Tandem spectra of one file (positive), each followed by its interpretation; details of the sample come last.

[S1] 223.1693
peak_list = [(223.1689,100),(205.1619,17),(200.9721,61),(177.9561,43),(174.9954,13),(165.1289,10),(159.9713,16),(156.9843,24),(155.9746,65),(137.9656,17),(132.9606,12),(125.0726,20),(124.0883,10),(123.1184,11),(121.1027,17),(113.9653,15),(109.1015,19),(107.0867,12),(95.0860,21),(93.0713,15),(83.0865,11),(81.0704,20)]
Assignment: Ion formula probably C14H23O2+. Much of the strong signal is not assigned to this ion. Elutes at 308 s.

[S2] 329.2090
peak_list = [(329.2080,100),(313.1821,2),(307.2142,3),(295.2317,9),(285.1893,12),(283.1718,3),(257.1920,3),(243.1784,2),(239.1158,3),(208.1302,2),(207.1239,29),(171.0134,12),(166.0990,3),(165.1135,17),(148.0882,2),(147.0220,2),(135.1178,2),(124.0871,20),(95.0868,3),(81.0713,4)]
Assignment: Small ions: 135.1178 C10H15+, 124.0871 C6H10N3+. No confident formula. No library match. Elutes at 308 s.

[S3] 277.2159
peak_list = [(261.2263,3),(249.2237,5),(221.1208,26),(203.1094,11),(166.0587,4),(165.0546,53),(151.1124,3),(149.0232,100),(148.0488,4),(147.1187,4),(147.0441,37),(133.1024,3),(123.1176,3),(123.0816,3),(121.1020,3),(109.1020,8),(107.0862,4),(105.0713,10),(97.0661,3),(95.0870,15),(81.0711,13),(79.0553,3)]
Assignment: The ion is C18H29O2+. A better scan would help confirm this. Much of the strong signal is not assigned to this ion. Elutes at 308 s.

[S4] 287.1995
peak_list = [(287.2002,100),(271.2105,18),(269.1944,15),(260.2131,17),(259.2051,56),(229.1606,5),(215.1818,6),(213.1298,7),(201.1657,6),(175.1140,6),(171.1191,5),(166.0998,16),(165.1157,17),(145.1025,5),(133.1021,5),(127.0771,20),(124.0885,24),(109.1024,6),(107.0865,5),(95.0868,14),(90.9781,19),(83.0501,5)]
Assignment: Ion formula probably C19H27O2+. This ion alone may not settle the call. Elutes at 307 s.

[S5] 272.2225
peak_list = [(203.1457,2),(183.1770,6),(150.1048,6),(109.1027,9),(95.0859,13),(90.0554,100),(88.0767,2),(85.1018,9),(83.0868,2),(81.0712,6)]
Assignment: Ion C15H30NO3+, likely [M+H]+ of C15H29NO3; structure open. A better scan would help confirm this. Elutes at 308 s.
Assigned peaks: 85.1018: C6H13+; 90.0554: C3H8NO2+; 95.0859: C7H11+

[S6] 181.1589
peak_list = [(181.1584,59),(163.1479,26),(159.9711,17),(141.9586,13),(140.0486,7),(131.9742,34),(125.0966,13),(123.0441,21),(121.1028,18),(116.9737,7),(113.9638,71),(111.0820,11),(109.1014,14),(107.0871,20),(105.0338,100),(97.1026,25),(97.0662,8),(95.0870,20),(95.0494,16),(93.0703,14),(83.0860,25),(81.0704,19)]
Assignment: The ion is C12H21O+. Much of the strong signal is not assigned to this ion. Elutes at 309 s.

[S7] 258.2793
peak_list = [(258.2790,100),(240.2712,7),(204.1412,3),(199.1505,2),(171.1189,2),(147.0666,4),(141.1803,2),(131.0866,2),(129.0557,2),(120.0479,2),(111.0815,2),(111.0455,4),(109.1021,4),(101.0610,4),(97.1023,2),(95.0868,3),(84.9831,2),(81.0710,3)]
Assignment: Ion formula probably C16H36NO+. A better scan would help confirm this. Elutes at 309 s.

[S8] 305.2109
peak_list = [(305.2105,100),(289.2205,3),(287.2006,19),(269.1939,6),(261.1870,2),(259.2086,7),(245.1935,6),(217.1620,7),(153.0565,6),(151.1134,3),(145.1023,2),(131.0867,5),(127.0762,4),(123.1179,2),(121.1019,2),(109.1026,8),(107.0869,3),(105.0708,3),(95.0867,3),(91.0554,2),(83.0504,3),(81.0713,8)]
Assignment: The ion is C19H29O3+. A better scan would help confirm this. Elutes at 310 s.

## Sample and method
Source given for the study: environmental samples
Instrument: Q Exactive
Study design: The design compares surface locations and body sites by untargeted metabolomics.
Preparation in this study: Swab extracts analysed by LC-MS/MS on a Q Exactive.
Run details: material: car surface swab
Data set: MS Human habitat Group 3
Tags: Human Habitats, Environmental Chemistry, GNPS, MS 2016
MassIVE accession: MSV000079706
